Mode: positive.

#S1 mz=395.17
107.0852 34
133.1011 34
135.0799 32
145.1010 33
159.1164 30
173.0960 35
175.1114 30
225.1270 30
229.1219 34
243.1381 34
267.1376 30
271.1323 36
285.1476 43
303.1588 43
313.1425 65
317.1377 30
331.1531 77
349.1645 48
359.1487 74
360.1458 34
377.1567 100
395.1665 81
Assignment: Low-mass fragments fit 159.1164 C12H15+, 135.0799 C9H11O+, 107.0852 C8H11+. RT = 348 s

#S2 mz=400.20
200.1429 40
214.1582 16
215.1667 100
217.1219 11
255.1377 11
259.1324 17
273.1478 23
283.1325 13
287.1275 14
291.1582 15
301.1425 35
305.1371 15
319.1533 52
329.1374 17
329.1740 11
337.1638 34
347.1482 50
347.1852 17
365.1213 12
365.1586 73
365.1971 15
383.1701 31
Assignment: Not annotated. RT = 344 s

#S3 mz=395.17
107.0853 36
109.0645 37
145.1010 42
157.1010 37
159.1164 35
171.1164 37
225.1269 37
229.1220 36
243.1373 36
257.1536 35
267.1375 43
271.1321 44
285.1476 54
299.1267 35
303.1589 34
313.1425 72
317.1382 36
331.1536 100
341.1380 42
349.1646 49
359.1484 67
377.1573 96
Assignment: Low-mass fragments fit 171.1164 C13H15+, 159.1164 C12H15+, 157.1010 C12H13+, 109.0645 C7H9O+, 107.0853 C8H11+. RT = 343 s

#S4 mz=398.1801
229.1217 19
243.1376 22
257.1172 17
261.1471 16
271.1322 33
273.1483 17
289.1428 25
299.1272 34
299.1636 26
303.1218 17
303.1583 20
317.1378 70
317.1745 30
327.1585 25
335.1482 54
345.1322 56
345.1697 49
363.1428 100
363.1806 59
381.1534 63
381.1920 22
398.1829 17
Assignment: Unknown. RT = 334 s

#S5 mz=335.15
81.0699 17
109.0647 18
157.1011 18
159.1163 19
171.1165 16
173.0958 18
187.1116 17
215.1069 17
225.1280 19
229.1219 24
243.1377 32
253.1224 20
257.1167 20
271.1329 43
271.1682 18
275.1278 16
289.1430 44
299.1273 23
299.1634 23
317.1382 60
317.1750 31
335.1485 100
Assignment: Low-mass fragments fit 171.1165 C13H15+, 159.1163 C12H15+, 157.1011 C12H13+, 109.0647 C7H9O+, 81.0699 C6H9+. RT = 334 s

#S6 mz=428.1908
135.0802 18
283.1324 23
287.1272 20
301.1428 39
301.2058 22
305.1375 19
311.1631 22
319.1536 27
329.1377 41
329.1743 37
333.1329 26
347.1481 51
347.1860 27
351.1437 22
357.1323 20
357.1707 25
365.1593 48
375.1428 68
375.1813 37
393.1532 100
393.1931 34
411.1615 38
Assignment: Low-mass fragments fit 135.0802 C9H11O+. RT = 336 s

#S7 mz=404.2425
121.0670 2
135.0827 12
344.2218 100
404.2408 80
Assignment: No confident match or formula. RT = 342 s

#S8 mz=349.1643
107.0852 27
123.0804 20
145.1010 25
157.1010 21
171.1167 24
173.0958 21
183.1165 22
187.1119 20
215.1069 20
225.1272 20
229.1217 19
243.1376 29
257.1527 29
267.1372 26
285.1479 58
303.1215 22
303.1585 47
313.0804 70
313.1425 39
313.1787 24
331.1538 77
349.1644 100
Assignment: Low-mass fragments fit 171.1167 C13H15+, 157.1010 C12H13+, 123.0804 C8H11O+, 107.0852 C8H11+. RT = 344 s
